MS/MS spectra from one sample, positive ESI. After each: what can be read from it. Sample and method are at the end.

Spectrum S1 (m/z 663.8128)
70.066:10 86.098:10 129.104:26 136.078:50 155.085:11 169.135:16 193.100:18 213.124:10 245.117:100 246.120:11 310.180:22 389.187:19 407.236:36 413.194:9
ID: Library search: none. Formula: undetermined. Small ions: 169.135 C9H17N2O+. Retention time: 215 s.

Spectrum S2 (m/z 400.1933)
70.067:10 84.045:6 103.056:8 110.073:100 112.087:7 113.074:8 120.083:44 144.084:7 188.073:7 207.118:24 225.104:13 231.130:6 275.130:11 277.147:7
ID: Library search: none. Formula: undetermined. Small ions: 112.087 C5H10N3+, 84.045 C4H6NO+. Retention time: 219 s.

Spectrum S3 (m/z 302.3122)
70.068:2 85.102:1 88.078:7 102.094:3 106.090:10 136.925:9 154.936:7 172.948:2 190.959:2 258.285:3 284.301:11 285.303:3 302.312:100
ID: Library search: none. Formula: undetermined. Precursor loses H2O to 284.301. Small ions: 85.102 C6H13+. Retention time: 358 s.

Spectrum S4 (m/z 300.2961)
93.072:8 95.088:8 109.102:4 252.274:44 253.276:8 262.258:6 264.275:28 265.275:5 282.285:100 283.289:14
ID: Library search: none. Formula: undetermined. Precursor loses H2O to 282.285, 2 H2O to 264.275. Retention time: 368 s.

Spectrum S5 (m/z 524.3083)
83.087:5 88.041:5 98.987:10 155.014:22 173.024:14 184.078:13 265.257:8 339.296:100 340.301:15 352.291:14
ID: Tentative composition C24H46NO11+. The call may need more than this one scan. Retention time: 399 s.

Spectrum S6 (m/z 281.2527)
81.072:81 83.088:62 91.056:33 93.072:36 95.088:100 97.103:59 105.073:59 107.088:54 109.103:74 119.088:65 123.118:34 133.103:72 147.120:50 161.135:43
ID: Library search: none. Formula: undetermined. Retention time: 409 s.

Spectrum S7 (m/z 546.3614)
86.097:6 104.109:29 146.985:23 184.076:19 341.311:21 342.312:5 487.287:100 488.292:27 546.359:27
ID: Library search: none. Formula: undetermined. Precursor loses C3H9N to 487.287. Small ions: 86.097 C5H12N+. Retention time: 438 s.

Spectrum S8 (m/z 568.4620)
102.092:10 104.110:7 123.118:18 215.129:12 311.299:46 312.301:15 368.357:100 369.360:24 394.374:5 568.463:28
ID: Tentative composition C33H62NO6+. This scan alone may not settle the call. Much of the strong signal is not assigned to this ion. Retention time: 464 s.

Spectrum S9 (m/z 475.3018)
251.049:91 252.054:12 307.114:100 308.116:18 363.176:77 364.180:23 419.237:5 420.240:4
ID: C28H44O4P+; most likely C28H43O4P as [M+H]+. No structure assigned. Much of the strong signal is not assigned to this ion. Retention time: 475 s.

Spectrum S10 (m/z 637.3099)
147.118:6[C11H15+] 337.027:24[C18H10O5P+] 393.090:30 394.095:6 469.122:7 525.185:34 526.190:12 581.247:100[C29H43O8P2+ (loss of C4H8)] 582.251:34 583.251:5 637.311:33[precursor]
ID: Tentative composition C33H51O8P2+. Retention time: 494 s.
Candidates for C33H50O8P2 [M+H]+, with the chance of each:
  0.47 CC(C)(C)c1ccc(OP2(=O)OCC3(CO2)COP(=O)(Oc2ccc(C(C)(C)C)cc2C(C)(C)C)OC3)c(C(C)(C)C)c1
  0.53 none of these

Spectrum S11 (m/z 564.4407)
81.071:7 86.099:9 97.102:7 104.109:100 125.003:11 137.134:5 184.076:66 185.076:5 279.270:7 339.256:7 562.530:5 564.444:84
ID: Ion formula C30H63NO6P+; adduct and structure open. Retention time: 513 s.

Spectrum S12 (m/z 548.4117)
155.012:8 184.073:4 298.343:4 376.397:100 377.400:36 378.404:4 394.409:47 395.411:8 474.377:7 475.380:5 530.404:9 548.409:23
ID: Tentative composition C29H59NO6P+. This scan alone may not settle the call. Retention time: 525 s.

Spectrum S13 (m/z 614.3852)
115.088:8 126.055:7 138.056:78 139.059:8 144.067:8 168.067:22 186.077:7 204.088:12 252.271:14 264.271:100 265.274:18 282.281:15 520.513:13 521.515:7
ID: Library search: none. Formula: undetermined. Small ions: 168.067 C8H10NO3+, 138.056 C7H8NO2+, 115.088 C5H11N2O+. Retention time: 540 s.

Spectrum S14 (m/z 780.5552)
86.098:12[C5H12N+] 146.983:100[C2H5NaO4P+] 184.075:46 575.507:33[C37H67O4+] 576.508:13 597.489:87 598.490:35 599.497:10 721.481:75[C39H71NaO8P+ (loss of C3H9N)] 722.482:32 723.488:9 777.572:27 778.574:13 780.553:96[precursor]
ID: Tentatively the lipid PC 34:2 (C42H80NO8P, [M+Na]+). Retention time: 552 s.

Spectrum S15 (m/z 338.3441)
69.071:50[C5H9+] 83.087:99[C6H11+] 93.071:54[C7H9+] 95.087:73[C7H11+] 97.066:50[C6H9O+] 97.102:97[C7H13+] 100.077:56[C5H10NO+] 107.087:55[C8H11+] 111.081:51[C7H11O+] 114.092:56[C6H12NO+] 121.102:75[C9H13+] 135.118:100[C10H15+] 149.134:63[C11H17+] 338.344:74[precursor]
ID: C22H44NO+; most likely C22H43NO as [M+H]+. No structure assigned. Class: Fatty Acyls. Retention time: 553 s.

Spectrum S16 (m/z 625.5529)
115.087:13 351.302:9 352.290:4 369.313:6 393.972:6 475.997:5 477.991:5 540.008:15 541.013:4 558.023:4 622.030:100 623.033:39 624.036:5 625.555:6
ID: Ion formula C37H73N2O5+; adduct and structure open. Much of the strong signal is not assigned to this ion. Retention time: 562 s.

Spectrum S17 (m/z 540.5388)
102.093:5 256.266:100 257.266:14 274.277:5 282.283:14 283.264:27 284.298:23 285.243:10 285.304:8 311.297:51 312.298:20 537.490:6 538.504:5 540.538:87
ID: Tentative composition C34H70NO3+. This scan alone may not settle the call. Retention time: 562 s.

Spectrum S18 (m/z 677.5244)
142.940:6 184.075:13[C5H15NO4P+] 284.294:4 312.290:5[C19H38NO2+] 326.307:6[C20H40NO2+] 536.507:100[C34H66NO3+] 537.510:41 538.522:84[C34H68NO3+] 539.527:26
ID: Tentative composition C36H74N2O7P+. Retention time: 563 s.

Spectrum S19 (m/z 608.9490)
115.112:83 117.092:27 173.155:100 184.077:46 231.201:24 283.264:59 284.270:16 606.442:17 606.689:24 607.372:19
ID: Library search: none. Formula: undetermined. Small ions: 173.155 C10H21O2+, 117.092 C6H13O2+, 115.112 C7H15O+. Retention time: 566 s.

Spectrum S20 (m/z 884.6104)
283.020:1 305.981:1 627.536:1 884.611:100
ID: Tentative composition C46H87NNaO13+. This scan alone may not settle the call. Retention time: 568 s.

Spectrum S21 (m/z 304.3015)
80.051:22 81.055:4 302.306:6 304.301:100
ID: Tentative composition C21H38N+. Retention time: 569 s.

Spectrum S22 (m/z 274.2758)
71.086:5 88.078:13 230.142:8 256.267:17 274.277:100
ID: Tentative composition C16H36NO2+. Retention time: 574 s.

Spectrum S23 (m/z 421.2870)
149.025:7 184.076:6[C12H10NO+] 223.091:5 251.084:100[C15H11N2O2+] 252.087:19 292.133:4 308.153:13[C19H20N2O2+•] 309.163:6 321.143:9 350.202:13[C22H26N2O2+•] 351.201:5 419.280:4 421.288:11[precursor]
ID: C27H37N2O2+; most likely C27H36N2O2 as [M+H]+. No structure assigned. Class: Anthracenes. This scan alone may not settle the call. Retention time: 575 s.
Candidates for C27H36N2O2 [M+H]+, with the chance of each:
  0.09 1-(2-ethylhexylamino)-4-(pentylamino)anthracene-9,10-dione, CCCCCNc1ccc(NCC(CC)CCCC)c2c1C(=O)c1ccccc1C2=O
  0.08 CCCCCCCCNc1ccc(NCCCCC)c2c1C(=O)c1ccccc1C2=O (in silico)
  0.08 CCCCC(CC)CNc1ccc(NCCC(C)C)c2c1C(=O)c1ccccc1C2=O
  0.75 none of these

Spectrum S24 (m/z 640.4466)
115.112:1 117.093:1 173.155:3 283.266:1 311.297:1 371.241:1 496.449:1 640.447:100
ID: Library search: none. Formula: undetermined. Small ions: 173.155 C10H21O2+, 115.112 C7H15O+. Retention time: 577 s.

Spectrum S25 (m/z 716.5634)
184.075:11[C5H15NO4P+] 252.270:20[C17H34N+] 264.270:100[C18H34N+] 265.274:19 282.281:14[C18H36NO+] 506.495:7[C33H64NO2+] 518.495:26[C34H64NO2+] 519.499:11 520.509:7[C34H66NO2+] 536.506:16[C34H66NO3+] 537.510:7 575.506:48[C37H67O4+] 576.510:22 698.558:7
ID: Tentative composition C40H79NO7P+. Class: Glycerophospholipids. This scan alone may not settle the call. Retention time: 578 s.

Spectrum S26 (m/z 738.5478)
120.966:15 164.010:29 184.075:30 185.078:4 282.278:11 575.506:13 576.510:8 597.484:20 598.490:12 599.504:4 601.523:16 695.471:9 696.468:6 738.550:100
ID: Ion formula C42H77NO7P+; adduct and structure open. This scan alone may not settle the call. Retention time: 579 s.

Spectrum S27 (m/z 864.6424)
146.983:11 184.074:19[C9H12O4+•] 207.999:16 264.269:22[C18H34N+] 284.297:21[C18H38NO+] 520.506:11 522.527:100[C34H68NO2+] 523.534:36 540.536:66[C34H70NO3+] 541.540:27 603.536:36 747.493:15 806.573:35 807.573:13
ID: C46H90NO13+; most likely C46H89NO13 as [M+H]+. No structure assigned. Class: Sphingolipids. Retention time: 580 s.

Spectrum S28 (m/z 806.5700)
86.096:9[C5H12N+] 146.983:84 184.074:74[C5H15NO4P+] 185.077:12 208.000:12 601.522:27[C39H69O4+] 602.526:10 623.503:83 624.506:41 625.515:7 747.495:56 748.500:30 749.509:8 806.570:100[precursor]
ID: Tentative composition C46H81NO8P+. Class: Glycerophospholipids. This scan alone may not settle the call. Retention time: 585 s.

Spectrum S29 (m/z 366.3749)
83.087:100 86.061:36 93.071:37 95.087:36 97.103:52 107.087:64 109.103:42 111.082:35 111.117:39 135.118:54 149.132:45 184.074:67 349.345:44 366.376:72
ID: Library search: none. Formula: undetermined. Small ions: 111.117 C8H15+, 111.082 C7H11O+, 93.071 C7H9+. Retention time: 589 s.

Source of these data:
Sample origin: Homo sapiens
Instrument: maXis
Material: saliva
Extract: methanol
Time: time point 1
Treatment: before tooth brushing
Study: SEED - Saliva Metabolomics
Repository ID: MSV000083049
